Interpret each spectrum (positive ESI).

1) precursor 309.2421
strong (>30%): 81.0696 [C6H9+] 95.0854 [C7H11+] 109.1007 [C8H13+] 135.1159 [C10H15+ (C9H18O3 lost)] 249.2183
medium (5-30%): 93.0686 121.0999 123.1158 [C9H15+ (C10H18O3 lost)] 149.1274 163.1500
Result: Composition C19H33O3+; not identified further. A better scan would help confirm this. (p = 0.98). It comes off at 375 s.

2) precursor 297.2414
strong (>30%): 169.1231 [C10H17O2+ (C8H16O lost)] 279.2312 [C18H31O2+ (H2O lost)]
medium (5-30%): 81.0720 95.0859 [C7H11+] 109.1015 [C8H13+ (C10H20O3 lost)] 123.1158 [C9H15+ (C9H18O3 lost)] 127.1112 [C8H15O+ (C10H18O2 lost)] 209.1516 280.2372 297.2414 [C18H33O3+ precursor]
Result: Likely formula C18H32O3 ([M+H]+, ion C18H33O3+). A better scan would help confirm this. (p = 0.81). It comes off at 375 s.

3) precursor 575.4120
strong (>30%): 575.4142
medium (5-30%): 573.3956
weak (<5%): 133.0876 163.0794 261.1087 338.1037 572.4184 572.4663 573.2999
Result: Best ion formula, uncertain: C29H60NaO9+. This ion alone may not settle the call. It comes off at 386 s.

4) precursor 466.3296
strong (>30%): 294.3155 [C20H40N+ (C3H9O6P lost)] 466.3298 [C23H49NO6P+ precursor]
medium (5-30%): 283.1751 295.3180 312.3270 [C20H42NO+ (C3H7O5P lost)] 448.3208
weak (<5%): 89.0598 155.0120 165.0909 [C10H13O2+] 392.2914 [C20H43NO4P+ (C3H6O2 lost)]
Result: Likely formula C23H48NO6P ([M+H]+, ion C23H49NO6P+). Class: Glycerophospholipids. (p = 0.94). It comes off at 388 s.

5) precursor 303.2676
strong (>30%): 285.2567 [C21H33+ (H2O lost)] 303.2688 [C21H35O+ precursor]
medium (5-30%): 81.0699 [C6H9+] 117.0693 [C9H9+ (C12H26O lost)] 121.1013 [C9H13+ (C12H22O lost)] 135.1170 [C10H15+ (C11H20O lost)] 147.1173 [C11H15+ (C10H20O lost)] 203.1777 211.2037 286.2580
Result: Best ion formula, uncertain: C21H35O+. (p = 0.90). It comes off at 380 s.

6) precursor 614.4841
strong (>30%): 614.4840 [C31H68NO10+ precursor]
medium (5-30%): 89.0600 [C4H9O2+] 133.0860 [C6H13O3+] 177.1122 [C8H17O4+] 597.4578 [C31H65O10+ (NH3 lost)] 598.4615
weak (<5%): 85.1019 [C6H13+] 183.2115 [C13H27+] 221.1367 415.2551
Result: [M+NH4]+ of C31H64O10; a weak lead is CCCCCCCCCCCCCOCCOCCOCCOCCOCCOCCOCCOCCOCCO or something close to it. Class: Organooxygen compounds. (p = 0.51). It comes off at 398 s.
Chance of each structure for C31H64O10 [M+NH4]+: CCCCCCCCCCCCCOCCOCCOCCOCCOCCOCCOCCOCCOCCO, p=37%; CC(C)CCCCCCCCCCOCCOCCOCCOCCOCCOCCOCCOCCOCCO, p=6%; CCCCCCCCCCC(C)COCCOCCOCCOCCOCCOCCOCCOCCOCCO, p=4%; none of these, p=53%

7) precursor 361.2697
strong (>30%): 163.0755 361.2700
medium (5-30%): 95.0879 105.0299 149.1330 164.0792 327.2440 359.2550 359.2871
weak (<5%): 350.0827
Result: Tentative formulas, best first: C18H37N2O5+, score 0.22. It comes off at 381 s.

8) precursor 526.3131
strong (>30%): 341.3057 [C21H41O3+ (C3H8NO6P lost)]
medium (5-30%): 88.0395 [C3H6NO2+] 106.0498 [C3H8NO3+] 173.0211 [C3H10O6P+] 184.0728 [C5H15NO4P+] 342.3080 354.2980 421.2723 [C21H42O6P+ (C3H7NO3 lost)] 508.2982 526.3174 [C24H49NO9P+ precursor]
Result: Likely the lipid LPS 18:0 (C24H48NO9P, [M+H]+). (p = 0.74). It comes off at 376 s.

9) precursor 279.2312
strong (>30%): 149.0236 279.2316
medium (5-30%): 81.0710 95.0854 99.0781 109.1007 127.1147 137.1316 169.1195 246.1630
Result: Composition C18H31O2+; not identified further. It comes off at 374 s.

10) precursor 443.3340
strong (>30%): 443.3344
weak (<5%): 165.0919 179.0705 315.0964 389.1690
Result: Composition C23H48NaO6+; not identified further. This ion alone may not settle the call. It comes off at 398 s.

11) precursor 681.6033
strong (>30%): 287.2733 [C21H35+] 323.2945 [C21H39O2+]
medium (5-30%): 95.0855 [C7H11+] 109.1006 [C8H13+] 121.1009 [C9H13+] 135.1165 [C10H15+] 288.2755 305.2837 [C21H37O+] 324.2973 341.3045 [C21H41O3+]
Result: Best ion formula, uncertain: C42H81O6+. (p = 0.81). It comes off at 396 s.

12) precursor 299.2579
strong (>30%): 299.2581 [C18H35O3+ precursor]
medium (5-30%): 81.0706 [C6H9+] 97.1014 [C7H13+] 111.1160 [C8H15+ (C10H20O3 lost)] 123.1169 [C9H15+ (C9H20O3 lost)] 141.1274 [C9H17O+ (C9H18O2 lost)] 245.2259 [C18H29+ (3 H2O lost)] 253.2523 [C17H33O+ (CH2O2 lost)] 263.2364 [C18H31O+ (2 H2O lost)] 281.2487
Result: Likely formula C18H34O3 ([M+H]+, ion C18H35O3+). Class: Fatty Acyls. (p = 0.88). It comes off at 393 s.
Chance of each structure for C18H34O3 [M+H]+: 10-Oxooctadecanoic acid, CCCCCCCCC(=O)CCCCCCCCC(=O)O, p=26%; FA 18:1+1O, CCCCCCCCC1OC1CCCCCCCC(=O)O, p=5%; none of these, p=69%

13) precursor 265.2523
strong (>30%): 247.2416 [C18H31+ (H2O lost)] 265.2530 [C18H33O+ precursor]
medium (5-30%): 81.0701 [C6H9+ (C12H24O lost)] 83.0853 [C6H11+ (C12H22O lost)] 95.0859 [C7H11+ (C11H22O lost)] 97.1010 [C7H13+ (C11H20O lost)] 109.1020 [C8H13+ (C10H20O lost)] 123.1192 135.1169 [C10H15+ (C8H18O lost)] 149.1325 [C11H17+ (C7H16O lost)]
Result: Likely formula C18H34O2 ([M+H-H2O]+, ion C18H33O+). Class: Fatty Acyls. (p = 0.80). It comes off at 383 s.

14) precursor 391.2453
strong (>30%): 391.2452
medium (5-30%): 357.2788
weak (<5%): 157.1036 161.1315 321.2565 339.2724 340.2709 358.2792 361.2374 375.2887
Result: Not annotated. It comes off at 377 s.

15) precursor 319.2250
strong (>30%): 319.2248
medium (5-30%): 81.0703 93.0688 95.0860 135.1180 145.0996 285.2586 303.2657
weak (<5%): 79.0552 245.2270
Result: Best ion formula, uncertain: C18H32NaO3+. This ion alone may not settle the call. It comes off at 380 s.

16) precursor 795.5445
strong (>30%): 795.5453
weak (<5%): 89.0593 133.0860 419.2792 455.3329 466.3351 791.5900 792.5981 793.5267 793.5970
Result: Best ion formula, uncertain: C39H80NaO14+. This ion alone may not settle the call. It comes off at 388 s.

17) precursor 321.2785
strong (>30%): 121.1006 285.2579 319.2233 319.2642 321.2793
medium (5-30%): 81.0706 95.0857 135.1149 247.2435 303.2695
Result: Likely formula C21H36O2 ([M+H]+, ion C21H37O2+). It comes off at 380 s.

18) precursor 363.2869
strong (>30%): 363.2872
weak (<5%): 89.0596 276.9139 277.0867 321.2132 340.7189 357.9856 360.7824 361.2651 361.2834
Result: Composition C21H40NaO3+; not identified further. This ion alone may not settle the call. It comes off at 396 s.

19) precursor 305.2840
strong (>30%): 305.2838 [C21H37O+ precursor]
medium (5-30%): 81.0698 [C6H9+] 95.0852 [C7H11+] 109.1020 [C8H13+ (C13H24O lost)] 121.1003 [C9H13+ (C12H24O lost)] 135.1167 [C10H15+ (C11H22O lost)] 147.1162 [C11H15+ (C10H22O lost)] 161.1322 [C12H17+ (C9H20O lost)] 287.2724 [C21H35+ (H2O lost)] 288.2781
Result: Tentatively the lipid FA 21:2 (C21H38O2, [M+H-H2O]+). (p = 0.56). It comes off at 396 s.

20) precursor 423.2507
strong (>30%): 180.9892 [C4H6O6P+]
medium (5-30%): 152.9943 [C3H6O5P+] 162.9784 [C4H4O5P+] 198.9998 [C4H8O7P+] 237.0520 [C8H14O6P+ (C12H26O lost)] 239.1488 293.1131 311.1262 [C12H24O7P+ (C8H16 lost)] 367.1887 [C16H32O7P+ (C4H8 lost)] 423.2500 [C20H40O7P+ precursor]
Result: Likely dibutyl 2-dibutoxyphosphorylbutanedioate, CCCCOC(=O)CC(C(=O)OCCCC)P(=O)(OCCCC)OCCCC (C20H39O7P, [M+H]+). (p = 0.76). It comes off at 399 s.
Chance of each structure for C20H39O7P [M+H]+: dibutyl 2-dibutoxyphosphorylbutanedioate, CCCCOC(=O)CC(C(=O)OCCCC)P(=O)(OCCCC)OCCCC, p=76%; none of these, p=24%

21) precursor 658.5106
strong (>30%): 658.5103 [C33H72NO11+ precursor]
medium (5-30%): 85.1016 [C6H13+] 89.0602 [C4H9O2+] 133.0851 [C6H13O3+] 177.1116 [C8H17O4+] 355.2809 641.4830 [C33H69O11+ (NH3 lost)] 642.4872
weak (<5%): 315.2895 [C19H39O3+] 321.2397
Result: [M+NH4]+ of C33H68O11; a weak lead is C13-Alcohol-10-ethoxylate, CCCCCCCCCCCCCOCCOCCOCCOCCOCCOCCOCCOCCOCCOCCO or something close to it. Class: Organooxygen compounds. (p = 0.52). It comes off at 398 s.
Chance of each structure for C33H68O11 [M+NH4]+: C13-Alcohol-10-ethoxylate, CCCCCCCCCCCCCOCCOCCOCCOCCOCCOCCOCCOCCOCCOCCO, p=40%; CC(C)CCCCCCCCCCOCCOCCOCCOCCOCCOCCOCCOCCOCCOCCO, p=7%; none of these, p=53%

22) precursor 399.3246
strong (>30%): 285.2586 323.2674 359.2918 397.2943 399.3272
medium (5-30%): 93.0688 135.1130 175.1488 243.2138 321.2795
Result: Best ion formula, uncertain: C27H43O2+. A better scan would help confirm this. It comes off at 375 s.

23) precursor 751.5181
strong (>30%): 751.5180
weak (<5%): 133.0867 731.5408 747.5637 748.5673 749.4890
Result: Best ion formula, uncertain: C37H76NaO13+. This ion alone may not settle the call. It comes off at 388 s.

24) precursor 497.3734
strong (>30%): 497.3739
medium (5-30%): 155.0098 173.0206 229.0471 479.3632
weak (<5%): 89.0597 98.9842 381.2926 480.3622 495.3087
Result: Mass differences fit H2O to 479.3632. Small ions: 89.0597 C4H9O2+. Possible markers: 89.0597 (polyethylene glycol unit). It comes off at 381 s.

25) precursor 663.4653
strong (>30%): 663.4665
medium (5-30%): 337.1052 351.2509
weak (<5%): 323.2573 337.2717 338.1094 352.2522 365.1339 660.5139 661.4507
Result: Best ion formula, uncertain: C33H68NaO11+. This ion alone may not settle the call. It comes off at 386 s.

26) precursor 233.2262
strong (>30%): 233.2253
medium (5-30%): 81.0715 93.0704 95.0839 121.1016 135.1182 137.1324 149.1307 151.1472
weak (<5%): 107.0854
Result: Best ion formula, uncertain: C17H29+. A better scan would help confirm this. It comes off at 384 s.

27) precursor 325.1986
strong (>30%): 325.1990 [C16H30NaO5+ precursor]
medium (5-30%): 323.2942
weak (<5%): 81.0701 [C6H9+] 87.0442 [C4H7O2+] 95.0862 [C7H11+] 121.1018 [C9H13+] 123.1176 [C9H15+] 186.2219 287.2743 305.2807
Result: Composition C16H30NaO5+; not identified further. This ion alone may not settle the call. (p = 0.97). It comes off at 397 s.

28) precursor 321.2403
strong (>30%): 113.0593 [C6H9O2+] 321.2402 [C18H34NaO3+ precursor]
medium (5-30%): 81.0702 [C6H9+] 87.0442 [C4H7O2+] 95.0861 [C7H11+] 121.1012 [C9H13+] 135.1171 [C10H15+ (C8H19NaO3 lost)] 245.2286 319.2641
weak (<5%): 95.0491 [C6H7O+]
Result: Best ion formula, uncertain: C18H34NaO3+. (p = 0.78). It comes off at 394 s.
Chance of each structure for C18H34O3 [M+Na]+: FA 18:1+1O, CCCCCCCCC1OC1CCCCCCCC(=O)O, p=6%; none of these, p=94%

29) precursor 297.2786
strong (>30%): 81.0701 [C6H9+] 83.0872 87.0441 [C4H7O2+] 95.0852 [C7H11+] 101.0590 [C5H9O2+ (C14H28 lost)] 109.1020 [C8H13+ (C11H24O2 lost)] 121.1000 135.1163 [C10H15+ (C9H22O2 lost)] 261.2594 297.2798 [C19H37O2+ precursor]
Result: Likely formula C19H36O2 ([M+H]+, ion C19H37O2+). (p = 0.75). It comes off at 388 s.

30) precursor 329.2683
strong (>30%): 81.0702 [C6H9+] 95.0859 [C7H11+] 109.1003 [C8H13+] 121.1015 [C9H13+] 123.1166 [C9H15+] 233.2272 311.2565
medium (5-30%): 135.1167 [C10H15+ (C9H22O4 lost)] 151.1495 251.2362 [C17H31O+ (C2H6O3 lost)]
Result: [M+H]+ of C19H36O4; a weak lead is Avocadene 1-acetate, C=CCCCCCCCCCCCC(O)CC(O)COC(C)=O or something close to it. Class: Fatty Acyls. (p = 0.66). It comes off at 373 s.
Chance of each structure for C19H36O4 [M+H]+: Avocadene 1-acetate, C=CCCCCCCCCCCCC(O)CC(O)COC(C)=O, p=66%; [(3R,5R)-1,3-dihydroxyheptadec-16-en-5-yl] acetate, C=CCCCCCCCCCCC(CC(O)CCO)OC(C)=O, p=7%; 3,5-dihydroxyheptadec-16-enyl acetate, C=CCCCCCCCCCCC(O)CC(O)CCOC(C)=O, p=5%; 1,5-dihydroxyheptadec-16-en-3-yl acetate, C=CCCCCCCCCCCC(O)CC(CCO)OC(C)=O, p=4%; none of these, p=18%

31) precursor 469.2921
strong (>30%): 155.0106 [C3H8O5P+] 229.0472 [C6H14O7P+]
medium (5-30%): 98.9844 [H4O4P+] 152.0706 173.0203 [C3H10O6P+] 183.0635 297.2778 [C19H37O2+ (C3H9O6P lost)] 395.2492 451.3665 469.2942 [C22H46O8P+ precursor]
Result: Likely the lipid LPG O-16:1 (C22H45O8P, [M+H]+). (p = 0.89). It comes off at 372 s.

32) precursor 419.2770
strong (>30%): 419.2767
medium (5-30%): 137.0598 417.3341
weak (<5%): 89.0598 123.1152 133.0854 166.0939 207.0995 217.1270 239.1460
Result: Small ions: 137.0598 C8H9O2+, 89.0598 C4H9O2+. Possible markers: 89.0598 (polyethylene glycol unit). It comes off at 385 s.

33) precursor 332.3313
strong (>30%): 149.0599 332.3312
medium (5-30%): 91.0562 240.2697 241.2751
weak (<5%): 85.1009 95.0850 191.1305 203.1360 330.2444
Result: Best ion formula, uncertain: C23H42N+. It comes off at 380 s.

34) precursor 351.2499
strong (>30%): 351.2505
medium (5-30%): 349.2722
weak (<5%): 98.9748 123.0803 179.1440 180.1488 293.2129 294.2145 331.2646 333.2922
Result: Composition C19H36NaO4+; not identified further. This ion alone may not settle the call. It comes off at 385 s.

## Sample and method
Species: Homo sapiens
Instrument: maXis
Sample: material: feces
Title: Danone fermentation study
